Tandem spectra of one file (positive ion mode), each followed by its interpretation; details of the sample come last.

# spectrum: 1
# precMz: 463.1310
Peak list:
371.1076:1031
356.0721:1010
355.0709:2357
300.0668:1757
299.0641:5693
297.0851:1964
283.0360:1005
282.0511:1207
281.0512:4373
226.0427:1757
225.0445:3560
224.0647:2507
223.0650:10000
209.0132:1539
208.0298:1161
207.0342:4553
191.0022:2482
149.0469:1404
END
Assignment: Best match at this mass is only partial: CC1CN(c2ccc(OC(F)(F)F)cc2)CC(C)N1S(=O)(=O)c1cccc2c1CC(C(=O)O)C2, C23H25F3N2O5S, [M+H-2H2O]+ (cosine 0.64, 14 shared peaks). Eluted at 473 s.

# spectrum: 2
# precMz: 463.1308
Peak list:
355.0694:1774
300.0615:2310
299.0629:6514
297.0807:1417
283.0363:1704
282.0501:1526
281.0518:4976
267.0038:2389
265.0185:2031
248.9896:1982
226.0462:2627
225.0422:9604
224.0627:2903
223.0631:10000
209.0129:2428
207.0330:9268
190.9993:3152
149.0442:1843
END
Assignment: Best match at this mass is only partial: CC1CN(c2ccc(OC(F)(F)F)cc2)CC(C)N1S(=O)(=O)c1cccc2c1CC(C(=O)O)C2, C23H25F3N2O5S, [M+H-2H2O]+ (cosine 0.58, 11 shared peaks). Eluted at 475 s.

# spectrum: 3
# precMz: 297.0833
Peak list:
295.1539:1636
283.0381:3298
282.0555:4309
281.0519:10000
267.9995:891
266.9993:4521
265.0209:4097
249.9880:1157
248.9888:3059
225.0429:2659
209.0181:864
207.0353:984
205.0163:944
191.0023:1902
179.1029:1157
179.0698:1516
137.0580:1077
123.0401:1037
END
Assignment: Best ion formula, uncertain: C12H13F3N2NaO2+. This scan alone may not settle the call. Much of the strong signal is not assigned to this ion. Eluted at 475 s.

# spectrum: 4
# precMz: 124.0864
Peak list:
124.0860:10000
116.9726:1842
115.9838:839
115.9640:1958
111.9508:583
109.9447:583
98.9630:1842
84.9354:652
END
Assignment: Ion formula C6H10N3+; adduct and structure open. This scan alone may not settle the call. Eluted at 447 s.

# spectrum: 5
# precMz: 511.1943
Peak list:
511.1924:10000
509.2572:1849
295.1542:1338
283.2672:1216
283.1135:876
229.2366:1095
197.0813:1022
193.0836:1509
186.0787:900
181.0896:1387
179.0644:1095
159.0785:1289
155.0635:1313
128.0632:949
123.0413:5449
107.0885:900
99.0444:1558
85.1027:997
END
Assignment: Best ion formula, uncertain: C26H32NaO9+. Eluted at 452 s.

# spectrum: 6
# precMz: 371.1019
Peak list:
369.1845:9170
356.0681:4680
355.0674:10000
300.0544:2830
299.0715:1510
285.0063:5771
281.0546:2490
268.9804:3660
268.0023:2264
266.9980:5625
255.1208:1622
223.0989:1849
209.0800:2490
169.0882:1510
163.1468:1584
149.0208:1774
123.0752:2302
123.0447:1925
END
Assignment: Fragments with one fitting formula: 123.0447 C7H7O2+. Eluted at 477 s.

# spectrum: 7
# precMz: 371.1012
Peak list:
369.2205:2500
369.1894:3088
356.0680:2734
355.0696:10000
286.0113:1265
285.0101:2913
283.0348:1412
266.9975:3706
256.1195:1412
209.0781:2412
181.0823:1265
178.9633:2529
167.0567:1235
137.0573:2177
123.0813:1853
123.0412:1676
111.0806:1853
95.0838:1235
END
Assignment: Best ion formula, uncertain: C20H14F3N2O2+. This ion alone may not settle the call. Eluted at 475 s.

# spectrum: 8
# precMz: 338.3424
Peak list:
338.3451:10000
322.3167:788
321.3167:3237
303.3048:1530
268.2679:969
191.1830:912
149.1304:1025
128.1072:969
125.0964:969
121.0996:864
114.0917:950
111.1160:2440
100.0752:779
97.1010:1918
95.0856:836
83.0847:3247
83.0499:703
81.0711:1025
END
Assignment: Formula candidates: C22H44NO+, score 0.87. Top candidate: [M+H]+ of C22H43NO. Assuming C22H44NO+: fragment formulas: 321.3167 C22H41O+, 303.3048 C22H39+, 128.1072 C7H14NO+, 125.0964 C8H13O+, 114.0917 C6H12NO+, 111.1160 C8H15+, 100.0752 C5H10NO+, 97.1010 C7H13+, 95.0856 C7H11+, 83.0847 C6H11+, 83.0499 C5H7O+. Mass differences fit NH3 to 321.3167, H2O + NH3 to 303.3048. Eluted at 476 s.

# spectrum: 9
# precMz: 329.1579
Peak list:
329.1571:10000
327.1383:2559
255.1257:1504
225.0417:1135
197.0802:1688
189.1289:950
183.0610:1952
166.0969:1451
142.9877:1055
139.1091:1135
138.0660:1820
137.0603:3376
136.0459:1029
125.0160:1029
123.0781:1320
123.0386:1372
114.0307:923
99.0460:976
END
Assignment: Best ion formula, uncertain: C14H26NaO7+. This ion alone may not settle the call. Eluted at 470 s.

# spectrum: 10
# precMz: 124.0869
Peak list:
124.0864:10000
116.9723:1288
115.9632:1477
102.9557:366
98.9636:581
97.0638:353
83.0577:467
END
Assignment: Reads as inorganic or metal-containing ion. Eluted at 479 s.

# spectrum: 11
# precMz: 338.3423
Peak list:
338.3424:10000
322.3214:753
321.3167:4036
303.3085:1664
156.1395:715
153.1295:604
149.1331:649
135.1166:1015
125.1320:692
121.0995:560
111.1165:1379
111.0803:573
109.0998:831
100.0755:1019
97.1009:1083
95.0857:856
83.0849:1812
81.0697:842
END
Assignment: A weak lead: FA 22:1 amide, C22H43NO, [M+H]+. Eluted at 477 s.
Peaks:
  81.0697 C6H9+
  83.0849 C6H11+
  95.0857 C7H11+
  97.1009 C7H13+
  100.0755 C5H10NO+
  111.0803 C7H11O+
  111.1165 C8H15+
  125.1320 C9H17+
  135.1166 C10H15+
  149.1331 C11H17+
  156.1395 C9H18NO+
  321.3167 C22H41O+
  338.3424 precursor

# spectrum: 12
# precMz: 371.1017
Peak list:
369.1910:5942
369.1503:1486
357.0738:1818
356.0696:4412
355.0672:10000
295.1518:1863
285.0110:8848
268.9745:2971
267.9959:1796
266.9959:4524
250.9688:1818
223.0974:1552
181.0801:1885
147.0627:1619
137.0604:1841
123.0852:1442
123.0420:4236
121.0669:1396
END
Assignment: Best ion formula, uncertain: C20H14F3N2O2+. This ion alone may not settle the call. Much of the strong signal is not assigned to this ion. Eluted at 479 s.

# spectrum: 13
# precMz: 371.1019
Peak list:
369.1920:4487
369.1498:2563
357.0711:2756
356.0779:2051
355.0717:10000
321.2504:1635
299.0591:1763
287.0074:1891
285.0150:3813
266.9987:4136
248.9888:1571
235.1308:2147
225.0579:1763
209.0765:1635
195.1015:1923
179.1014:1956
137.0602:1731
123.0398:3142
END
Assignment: Best ion formula, uncertain: C20H14F3N2O2+. This ion alone may not settle the call. Eluted at 477 s.

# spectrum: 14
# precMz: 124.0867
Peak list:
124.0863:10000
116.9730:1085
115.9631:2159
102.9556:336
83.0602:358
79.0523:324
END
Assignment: Best ion formula, uncertain: C6H10N3+. Eluted at 478 s.

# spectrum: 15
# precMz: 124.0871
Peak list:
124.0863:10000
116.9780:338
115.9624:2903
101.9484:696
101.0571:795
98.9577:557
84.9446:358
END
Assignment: Best ion formula, uncertain: C6H10N3+. This scan alone may not settle the call. Eluted at 447 s.

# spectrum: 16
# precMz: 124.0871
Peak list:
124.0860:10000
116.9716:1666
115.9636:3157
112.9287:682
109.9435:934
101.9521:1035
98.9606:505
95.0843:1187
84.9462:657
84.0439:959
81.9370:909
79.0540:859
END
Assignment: Best ion formula, uncertain: C6H10N3+. Eluted at 448 s.

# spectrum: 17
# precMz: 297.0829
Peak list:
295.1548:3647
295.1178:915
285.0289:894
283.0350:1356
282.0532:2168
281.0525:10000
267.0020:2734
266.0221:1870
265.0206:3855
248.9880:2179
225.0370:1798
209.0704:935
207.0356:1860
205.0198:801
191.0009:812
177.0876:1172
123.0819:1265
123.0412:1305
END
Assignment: Best ion formula, uncertain: C12H13F3N2NaO2+. This scan alone may not settle the call. Much of the strong signal is not assigned to this ion. Eluted at 476 s.

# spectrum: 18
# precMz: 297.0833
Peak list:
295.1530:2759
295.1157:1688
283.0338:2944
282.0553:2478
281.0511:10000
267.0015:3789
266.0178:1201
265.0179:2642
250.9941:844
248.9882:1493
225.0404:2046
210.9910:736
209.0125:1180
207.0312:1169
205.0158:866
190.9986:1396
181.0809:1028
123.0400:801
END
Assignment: Best ion formula, uncertain: C12H13F3N2NaO2+. This scan alone may not settle the call. Much of the strong signal is not assigned to this ion. Eluted at 475 s.

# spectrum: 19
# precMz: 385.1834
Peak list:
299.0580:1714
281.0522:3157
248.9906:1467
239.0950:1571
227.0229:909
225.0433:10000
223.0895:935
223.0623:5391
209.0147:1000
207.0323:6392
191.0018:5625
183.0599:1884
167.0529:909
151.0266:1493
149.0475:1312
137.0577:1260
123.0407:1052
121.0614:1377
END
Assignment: Unassigned. Eluted at 462 s.

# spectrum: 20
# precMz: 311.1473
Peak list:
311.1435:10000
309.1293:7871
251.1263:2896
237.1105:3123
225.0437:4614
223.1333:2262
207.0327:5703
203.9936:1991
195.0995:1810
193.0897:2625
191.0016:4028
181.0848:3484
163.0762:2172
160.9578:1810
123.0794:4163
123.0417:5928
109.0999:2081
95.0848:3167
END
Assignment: Mass differences fit C2H4O2 to 251.1263. Eluted at 480 s.

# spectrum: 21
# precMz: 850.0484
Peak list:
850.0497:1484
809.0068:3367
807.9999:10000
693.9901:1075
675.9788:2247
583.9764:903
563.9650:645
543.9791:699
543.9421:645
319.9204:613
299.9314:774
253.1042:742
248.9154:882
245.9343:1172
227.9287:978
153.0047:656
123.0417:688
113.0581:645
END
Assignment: Mass differences fit C3H6 to 807.9999. Eluted at 454 s.

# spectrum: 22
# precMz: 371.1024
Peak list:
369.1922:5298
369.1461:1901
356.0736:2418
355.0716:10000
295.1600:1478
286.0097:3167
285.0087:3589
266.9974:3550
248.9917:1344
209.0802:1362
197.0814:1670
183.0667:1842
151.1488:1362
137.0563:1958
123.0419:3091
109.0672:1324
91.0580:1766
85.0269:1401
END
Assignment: Fragments with one fitting formula: 151.1488 C11H19+. Eluted at 478 s.

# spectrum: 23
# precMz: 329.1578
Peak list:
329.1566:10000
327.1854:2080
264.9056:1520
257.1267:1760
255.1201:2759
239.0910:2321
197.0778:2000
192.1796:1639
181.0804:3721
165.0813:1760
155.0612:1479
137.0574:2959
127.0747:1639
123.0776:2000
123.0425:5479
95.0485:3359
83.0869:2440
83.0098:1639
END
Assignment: Best ion formula, uncertain: C14H26NaO7+. This ion alone may not settle the call. Eluted at 474 s.

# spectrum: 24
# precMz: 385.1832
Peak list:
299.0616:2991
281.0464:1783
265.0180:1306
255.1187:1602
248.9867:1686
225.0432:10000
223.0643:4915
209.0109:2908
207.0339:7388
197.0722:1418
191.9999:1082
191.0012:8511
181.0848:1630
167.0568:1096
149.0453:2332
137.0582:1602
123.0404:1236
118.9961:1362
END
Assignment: Reads as siloxane background ion. Eluted at 446 s.

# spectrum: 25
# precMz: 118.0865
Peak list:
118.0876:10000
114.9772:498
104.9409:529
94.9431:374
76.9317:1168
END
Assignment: Ion formula C5H12NO2+; adduct and structure open. This scan alone may not settle the call. Eluted at 469 s.

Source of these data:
Organism or sample type: Eggerthella lenta
MS platform: maXis
Study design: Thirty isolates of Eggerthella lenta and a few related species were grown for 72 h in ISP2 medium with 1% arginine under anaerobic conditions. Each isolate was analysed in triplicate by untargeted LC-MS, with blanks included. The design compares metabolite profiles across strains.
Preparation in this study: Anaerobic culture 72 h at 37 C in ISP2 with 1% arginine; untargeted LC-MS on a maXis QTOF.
Method: maXis
Medium: ISP2 with 1% arginine
Setting: anaerobic, 37 C
Time: 72 h
Strain: A2
Dataset: UCSF E lenta cultures of 30 isolates
